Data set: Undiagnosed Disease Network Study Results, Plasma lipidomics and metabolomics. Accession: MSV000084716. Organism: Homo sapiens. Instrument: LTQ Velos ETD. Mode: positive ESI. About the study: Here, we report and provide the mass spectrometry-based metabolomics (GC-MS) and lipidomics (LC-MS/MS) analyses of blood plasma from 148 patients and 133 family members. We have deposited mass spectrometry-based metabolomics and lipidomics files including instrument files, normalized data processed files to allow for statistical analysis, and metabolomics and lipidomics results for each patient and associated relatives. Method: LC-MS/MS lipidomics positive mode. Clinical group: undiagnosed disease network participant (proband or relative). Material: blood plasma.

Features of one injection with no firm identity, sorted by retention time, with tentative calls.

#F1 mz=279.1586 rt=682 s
strong (>30%): 149.0233 [C8H5O3+]
medium (5-30%): 229.9236 239.9223
weak (<5%): 95.0853 279.1571 [precursor]
Assignment: C16H23O4+; most likely C16H22O4 as [M+H]+. No structure assigned. Likely class: Benzene and substituted derivatives.
Chance of each structure for C16H22O4 [M+H]+: Dibutyl phthalate, CCCCOC(=O)c1ccccc1C(=O)OCCCC: 0.30; Diisobutyl phthalate, CC(C)COC(=O)c1ccccc1C(=O)OCC(C)C: 0.08; MEHP, CCCCC(CC)COC(=O)c1ccccc1C(=O)O: 0.05; Octyl hydrogen phthalate, CCCCCCCCOC(=O)c1ccccc1C(=O)O: 0.05; none of these: 0.52

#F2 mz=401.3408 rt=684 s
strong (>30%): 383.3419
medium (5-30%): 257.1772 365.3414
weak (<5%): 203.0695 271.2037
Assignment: Tentative composition C27H45O2+. Some main peaks are unassigned, so the spectrum may be mixed.

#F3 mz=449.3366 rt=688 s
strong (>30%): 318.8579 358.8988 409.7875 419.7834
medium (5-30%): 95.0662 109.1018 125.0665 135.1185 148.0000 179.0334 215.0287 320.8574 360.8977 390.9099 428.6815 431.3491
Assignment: Tentative composition C26H45N2O4+. This scan alone may not settle the call. Some main peaks are unassigned, so the spectrum may be mixed.

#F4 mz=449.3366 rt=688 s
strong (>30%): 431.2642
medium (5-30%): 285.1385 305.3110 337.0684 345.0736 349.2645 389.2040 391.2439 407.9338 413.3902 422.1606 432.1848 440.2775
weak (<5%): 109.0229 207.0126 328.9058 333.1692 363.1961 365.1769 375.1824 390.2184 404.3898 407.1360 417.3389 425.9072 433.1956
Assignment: Tentative composition C26H45N2O4+. This scan alone may not settle the call. Some main peaks are unassigned, so the spectrum may be mixed.

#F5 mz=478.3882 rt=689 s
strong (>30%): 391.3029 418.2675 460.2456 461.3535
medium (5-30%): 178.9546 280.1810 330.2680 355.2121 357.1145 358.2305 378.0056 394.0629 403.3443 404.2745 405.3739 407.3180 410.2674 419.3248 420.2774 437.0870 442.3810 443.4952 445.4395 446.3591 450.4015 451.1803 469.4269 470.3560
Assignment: Tentative composition C29H52NO4+. Some main peaks are unassigned, so the spectrum may be mixed.

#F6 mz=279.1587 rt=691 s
strong (>30%): 149.0233 [C8H5O3+]
medium (5-30%): 229.9236 239.9222
weak (<5%): 239.9021
Assignment: C16H23O4+; most likely C16H22O4 as [M+H]+. No structure assigned. Likely class: Benzene and substituted derivatives.
Chance of each structure for C16H22O4 [M+H]+: Dibutyl phthalate, CCCCOC(=O)c1ccccc1C(=O)OCCCC: 0.30; Diisobutyl phthalate, CC(C)COC(=O)c1ccccc1C(=O)OCC(C)C: 0.08; MEHP, CCCCC(CC)COC(=O)c1ccccc1C(=O)O: 0.05; Octyl hydrogen phthalate, CCCCCCCCOC(=O)c1ccccc1C(=O)O: 0.05; none of these: 0.52

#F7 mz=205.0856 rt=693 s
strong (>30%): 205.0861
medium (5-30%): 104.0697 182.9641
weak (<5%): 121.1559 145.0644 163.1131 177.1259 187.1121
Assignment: Tentative composition C12H13O3+. This scan alone may not settle the call.

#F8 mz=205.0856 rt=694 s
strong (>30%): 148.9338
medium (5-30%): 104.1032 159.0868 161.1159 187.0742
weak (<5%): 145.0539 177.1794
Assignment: Tentative composition C12H13O3+. This scan alone may not settle the call. Some main peaks are unassigned, so the spectrum may be mixed.

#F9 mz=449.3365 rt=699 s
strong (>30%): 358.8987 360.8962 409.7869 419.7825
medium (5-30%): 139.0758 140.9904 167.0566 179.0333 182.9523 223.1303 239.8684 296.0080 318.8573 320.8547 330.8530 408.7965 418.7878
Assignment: Tentative composition C26H45N2O4+. This scan alone may not settle the call. Some main peaks are unassigned, so the spectrum may be mixed.

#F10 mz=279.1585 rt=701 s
strong (>30%): 149.0233 [C8H5O3+]
medium (5-30%): 229.9241 239.9215
Assignment: C16H23O4+; most likely C16H22O4 as [M+H]+. No structure assigned. Likely class: Benzene and substituted derivatives.
Chance of each structure for C16H22O4 [M+H]+: Dibutyl phthalate, CCCCOC(=O)c1ccccc1C(=O)OCCCC: 0.30; Diisobutyl phthalate, CC(C)COC(=O)c1ccccc1C(=O)OCC(C)C: 0.08; MEHP, CCCCC(CC)COC(=O)c1ccccc1C(=O)O: 0.05; Octyl hydrogen phthalate, CCCCCCCCOC(=O)c1ccccc1C(=O)O: 0.05; none of these: 0.52

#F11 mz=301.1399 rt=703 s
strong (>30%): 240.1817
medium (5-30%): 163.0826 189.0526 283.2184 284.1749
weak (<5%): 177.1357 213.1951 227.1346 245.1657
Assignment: The ion is C16H22NaO4+. This ion alone may not settle the call. Some main peaks are unassigned, so the spectrum may be mixed.

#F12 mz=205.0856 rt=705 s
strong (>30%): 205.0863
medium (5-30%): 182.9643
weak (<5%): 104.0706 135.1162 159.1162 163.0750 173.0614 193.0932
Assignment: The ion is C12H13O3+. This scan alone may not settle the call.

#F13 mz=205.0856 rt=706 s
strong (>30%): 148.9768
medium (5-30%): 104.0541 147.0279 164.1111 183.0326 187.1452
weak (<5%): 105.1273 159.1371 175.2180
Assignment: The ion is C12H13O3+. This scan alone may not settle the call. Some main peaks are unassigned, so the spectrum may be mixed.

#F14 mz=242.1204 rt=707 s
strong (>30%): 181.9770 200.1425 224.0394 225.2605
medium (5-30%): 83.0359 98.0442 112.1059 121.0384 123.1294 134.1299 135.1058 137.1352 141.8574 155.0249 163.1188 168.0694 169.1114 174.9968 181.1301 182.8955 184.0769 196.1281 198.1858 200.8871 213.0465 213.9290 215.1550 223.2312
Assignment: Tentative composition C12H20NO2S+. This scan alone may not settle the call. Some main peaks are unassigned, so the spectrum may be mixed.

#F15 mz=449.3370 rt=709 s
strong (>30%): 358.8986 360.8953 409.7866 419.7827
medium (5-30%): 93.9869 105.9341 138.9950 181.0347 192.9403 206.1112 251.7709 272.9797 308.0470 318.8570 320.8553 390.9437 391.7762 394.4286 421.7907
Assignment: Tentative composition C26H45N2O4+. This scan alone may not settle the call.

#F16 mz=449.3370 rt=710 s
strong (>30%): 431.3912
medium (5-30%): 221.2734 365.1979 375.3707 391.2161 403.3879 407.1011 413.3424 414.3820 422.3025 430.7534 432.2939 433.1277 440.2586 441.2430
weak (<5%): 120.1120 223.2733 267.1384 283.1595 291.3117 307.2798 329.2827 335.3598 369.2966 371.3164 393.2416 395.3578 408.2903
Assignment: Tentative composition C26H45N2O4+. This scan alone may not settle the call. Some main peaks are unassigned, so the spectrum may be mixed.

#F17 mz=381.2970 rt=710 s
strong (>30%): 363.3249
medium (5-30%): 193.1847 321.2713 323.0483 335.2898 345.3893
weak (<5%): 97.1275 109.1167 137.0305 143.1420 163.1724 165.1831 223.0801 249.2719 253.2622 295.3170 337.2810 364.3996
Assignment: Tentative composition C21H42NaO4+. This scan alone may not settle the call. Some main peaks are unassigned, so the spectrum may be mixed.

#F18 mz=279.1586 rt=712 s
strong (>30%): 149.0233 [C8H5O3+]
medium (5-30%): 229.9236 239.9216
weak (<5%): 239.9019
Assignment: The ion is C16H23O4+. This scan alone may not settle the call.

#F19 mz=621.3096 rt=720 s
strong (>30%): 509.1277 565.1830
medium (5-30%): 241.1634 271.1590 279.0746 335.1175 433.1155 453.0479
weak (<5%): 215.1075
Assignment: The ion is C33H51O7P2+. This scan alone may not settle the call. Some main peaks are unassigned, so the spectrum may be mixed.
